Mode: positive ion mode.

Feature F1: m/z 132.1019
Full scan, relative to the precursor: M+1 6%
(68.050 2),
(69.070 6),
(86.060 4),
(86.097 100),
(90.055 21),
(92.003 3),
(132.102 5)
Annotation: Tentatively Leucine, CC(C)CC(N)C(=O)O or a related isomer (C6H13NO2, [M+H]+). Estimated probability 0.55. Eluted at 894 s. CE 53.
Peaks:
  132.102 = C6H14NO2+ (precursor)
  90.055 = C3H8NO2+ (loss of C3H6)
  86.097 = C5H12N+ (loss of CH2O2)
  69.070 = C5H9+ (loss of CH5NO2)
Candidates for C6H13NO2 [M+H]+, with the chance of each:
  Leucine, CC(C)CC(N)C(=O)O (55%)
  Isoleucine, CCC(C)C(N)C(=O)O (6%)
  other (39%)

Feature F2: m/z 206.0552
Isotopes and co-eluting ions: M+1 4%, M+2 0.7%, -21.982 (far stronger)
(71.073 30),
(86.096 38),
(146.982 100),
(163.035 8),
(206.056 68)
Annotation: [M+Na]+ of C5H14NO4P, probably Phosphocholine, C[N+](C)(C)CCOP(=O)([O-])O. Estimated probability 0.88. Eluted at 894 s. CE 53.
Peaks:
  206.056 = C5H14NNaO4P+ (precursor)
  146.982 = C2H5NaO4P+ (loss of C3H9N)
  86.096 = C5H12N+
Candidates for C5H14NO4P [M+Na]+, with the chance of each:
  Phosphocholine, C[N+](C)(C)CCOP(=O)([O-])O (88%)
  other (12%)

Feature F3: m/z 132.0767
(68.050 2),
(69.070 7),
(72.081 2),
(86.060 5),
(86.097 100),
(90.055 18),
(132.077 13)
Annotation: Ion formula C4H10N3O2+; adduct and structure open. Some main peaks are unassigned, so the spectrum may be mixed. The spectrum may be mixed. Eluted at 894 s. CE 53.

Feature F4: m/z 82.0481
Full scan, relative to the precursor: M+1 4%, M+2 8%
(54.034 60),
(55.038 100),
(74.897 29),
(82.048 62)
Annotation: Ion formula C4H5N2+; adduct and structure open. What was isolated is the M+1 isotope of that ion. Eluted at 894 s. CE 53.

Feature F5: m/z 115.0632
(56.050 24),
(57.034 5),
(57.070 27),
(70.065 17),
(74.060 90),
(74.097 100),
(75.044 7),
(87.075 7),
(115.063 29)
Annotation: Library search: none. Formula: undetermined. Low-mass fragments fit 75.044 C3H7O2+, 74.060 C3H8NO+, 70.065 C4H8N+, 57.070 C4H9+, 56.050 C3H6N+. Commonly read as 70.065 (proline immonium), though other structures fit. The spectrum may be mixed. Eluted at 894 s. CE 53.

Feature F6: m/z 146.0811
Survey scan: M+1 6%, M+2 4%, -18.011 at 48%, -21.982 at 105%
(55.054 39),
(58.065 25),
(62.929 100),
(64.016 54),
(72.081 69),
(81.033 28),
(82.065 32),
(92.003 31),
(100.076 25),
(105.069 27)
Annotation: C6H12NO3+; most likely C6H11NO3 as [M+H]+. No structure assigned. Estimated probability 0.90. Eluted at 895 s. CE 53.
Peaks:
  100.076 = C5H10NO+ (loss of CH2O2)
  82.065 = C5H8N+ (loss of CH2O2 + H2O)
  81.033 = C5H5O+ (loss of CH7NO2)
  72.081 = C4H10N+ (loss of C2H2O3)
  58.065 = C3H8N+ (loss of C3H4O3)
  55.054 = C4H7+ (loss of C2H5NO3)
Candidates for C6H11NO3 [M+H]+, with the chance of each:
  O=C(O)C1CCC(O)CN1 (7%)
  3-amino-4-methyl-2-oxopentanoic acid, CC(C)C(N)C(=O)C(=O)O (5%)
  2-formamido-3-methylbutanoic acid, CC(C)C(NC=O)C(=O)O (5%)
  other (83%)

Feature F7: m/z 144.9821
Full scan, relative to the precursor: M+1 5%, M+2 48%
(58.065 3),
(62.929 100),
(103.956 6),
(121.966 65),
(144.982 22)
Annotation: Reads as inorganic or metal-containing ion. Estimated probability 0.80. Eluted at 897 s. CE 53.

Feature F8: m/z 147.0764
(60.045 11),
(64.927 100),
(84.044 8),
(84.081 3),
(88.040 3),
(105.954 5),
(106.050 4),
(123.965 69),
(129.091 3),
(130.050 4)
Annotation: Ion formula C5H11N2O3+; adduct and structure open. Some main peaks are unassigned, so the spectrum may be mixed. The spectrum may be mixed. Eluted at 897 s. CE 53.

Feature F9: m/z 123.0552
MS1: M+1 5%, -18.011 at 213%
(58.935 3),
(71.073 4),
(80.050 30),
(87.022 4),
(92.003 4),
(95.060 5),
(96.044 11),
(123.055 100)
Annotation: [M+H]+ of C6H6N2O, probably Nicotinamide, NC(=O)c1cccnc1. Estimated probability 0.87. Eluted at 900 s. CE 53.
Peaks:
  123.055 = C6H7N2O+ (precursor)
  96.044 = C5H6NO+ (loss of HCN)
  95.060 = C5H7N2+ (loss of CO)
  80.050 = C5H6N+ (loss of HNCO)
Candidates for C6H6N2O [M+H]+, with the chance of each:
  Nicotinamide, NC(=O)c1cccnc1 (87%)
  Isonicotinamide, NC(=O)c1ccncc1 (4%)
  other (9%)

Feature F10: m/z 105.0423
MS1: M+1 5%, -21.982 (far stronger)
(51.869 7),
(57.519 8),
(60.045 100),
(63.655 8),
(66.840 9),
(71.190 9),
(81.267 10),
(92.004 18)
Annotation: Ion formula C4H6N2Na+; adduct and structure open. Another ion of the same compound would help confirm this. Some main peaks are unassigned, so the spectrum may be mixed. Eluted at 901 s. CE 53.

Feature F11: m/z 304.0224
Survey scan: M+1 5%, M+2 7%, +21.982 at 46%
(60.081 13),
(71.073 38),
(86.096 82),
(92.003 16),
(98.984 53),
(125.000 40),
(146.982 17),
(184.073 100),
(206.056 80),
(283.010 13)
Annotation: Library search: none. Formula: undetermined. Low-mass fragments fit 86.096 C5H12N+, 60.081 C3H10N+. Eluted at 901 s. CE 53.

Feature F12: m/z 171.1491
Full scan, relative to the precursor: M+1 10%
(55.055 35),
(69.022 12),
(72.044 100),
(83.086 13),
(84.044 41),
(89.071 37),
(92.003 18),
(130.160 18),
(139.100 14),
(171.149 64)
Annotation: [M+H]+ of C9H18N2O; best candidate, uncertain: 3-Cyclohexyl-1,1-dimethylurea, CN(C)C(=O)NC1CCCCC1. Estimated probability 0.59. Eluted at 901 s. CE 53.
Peaks:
  171.149 = C9H19N2O+ (precursor)
  89.071 = C3H9N2O+ (loss of C6H10)
  84.044 = C4H6NO+ (loss of C5H13N)
  83.086 = C6H11+ (loss of C3H8N2O)
  72.044 = C3H6NO+ (loss of C6H13N)
  55.055 = C4H7+
Candidates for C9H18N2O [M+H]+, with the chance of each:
  3-Cyclohexyl-1,1-dimethylurea, CN(C)C(=O)NC1CCCCC1 (59%)
  N,N,4,4,6-pentamethyl-5,6-dihydro-1,3-oxazin-2-amine, CC1CC(C)(C)N=C(N(C)C)O1 (10%)
  other (31%)

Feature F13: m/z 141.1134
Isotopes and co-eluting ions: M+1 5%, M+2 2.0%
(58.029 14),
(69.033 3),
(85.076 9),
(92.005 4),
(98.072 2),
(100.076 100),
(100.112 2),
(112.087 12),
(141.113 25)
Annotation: Ion formula C6H13N4+; adduct and structure open. Eluted at 903 s. CE 53.

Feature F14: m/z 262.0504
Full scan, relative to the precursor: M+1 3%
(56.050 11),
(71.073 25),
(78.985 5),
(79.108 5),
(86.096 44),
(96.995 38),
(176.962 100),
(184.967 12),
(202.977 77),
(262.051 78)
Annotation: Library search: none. Ranked ion formulas (unconfirmed): C6H17NO6PS+, score 0.21; C11H13NNaO3S+, score 0.09. Mass differences fit C3H9N to 202.977. Low-mass fragments fit 56.050 C3H6N+. Eluted at 904 s. CE 53.

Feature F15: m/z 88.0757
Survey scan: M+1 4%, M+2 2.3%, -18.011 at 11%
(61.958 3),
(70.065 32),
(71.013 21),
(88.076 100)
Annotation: C4H10NO+; most likely C4H9NO as [M+H]+. No structure assigned. Estimated probability 0.81. Eluted at 906 s. CE 53.
Peaks:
  88.076 = C4H10NO+ (precursor)
  70.065 = C4H8N+ (loss of H2O)
Candidates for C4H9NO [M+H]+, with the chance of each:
  2-(1-Aziridinyl)ethanol, OCCN1CC1 (26%)
  2-aminobut-3-en-2-ol, C=CC(C)(N)O (6%)
  3-aminobut-3-en-2-ol, C=C(N)C(C)O (5%)
  other (63%)

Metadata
Mass spectrometer: Thermo Q Exactive Orbitrap
Run type: pooled QC
This injection: sample source: Quality Control; treatment group: Quality Control; chromatography: HILIC; Merck SeQuant ZIC-HILIC (150 x 2.1 mm, 5 µm); material: Duodenum
Data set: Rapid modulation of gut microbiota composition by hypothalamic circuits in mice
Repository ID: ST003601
